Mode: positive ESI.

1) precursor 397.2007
101.0242[5%] [C4H5O3+]
107.0863[15%] [C8H11+]
119.0858[24%] [C9H11+]
129.0549[5%] [C6H9O3+]
133.0653[20%] [C9H9O+]
135.0809[43%] [C9H11O+]
145.1021[4%] [C11H13+]
149.0968[6%] [C10H13O+]
157.1021[4%] [C12H13+]
171.1159[5%]
199.1118[8%] [C14H15O+]
207.1018[37%] [C12H15O3+]
263.1279[32%] [C15H19O4+]
397.2013[100%] [C24H29O5+ (precursor)]
Call: Tentative composition C24H29O5+. (p = 0.58). Retention 1.2 min.
Ranked candidates for C24H30O6 [M+H-H2O]+: Dimethyldibenzylidene sorbitol, Cc1ccc(C2OC3COC(c4ccc(C)c(C)c4)OC3C(C(O)CO)O2)cc1C: 10% | Cc1cc(C)cc(C2OC3COC(c4cc(C)cc(C)c4)OC3C(C(O)CO)O2)c1: 3% | not listed: 87%

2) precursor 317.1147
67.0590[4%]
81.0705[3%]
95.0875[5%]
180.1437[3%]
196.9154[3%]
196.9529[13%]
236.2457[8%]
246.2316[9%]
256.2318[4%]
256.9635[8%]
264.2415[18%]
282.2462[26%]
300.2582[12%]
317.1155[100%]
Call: Fragments with one fitting formula: 81.0705 C6H9+. Retention 1.2 min.

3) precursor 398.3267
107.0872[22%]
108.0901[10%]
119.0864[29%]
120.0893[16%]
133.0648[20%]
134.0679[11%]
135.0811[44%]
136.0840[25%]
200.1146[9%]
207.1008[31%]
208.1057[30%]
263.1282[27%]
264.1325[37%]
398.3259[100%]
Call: Tentative composition C23H44NO4+. Retention 1.2 min.

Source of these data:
Run type: pooled QC
Method: positive mode
Title: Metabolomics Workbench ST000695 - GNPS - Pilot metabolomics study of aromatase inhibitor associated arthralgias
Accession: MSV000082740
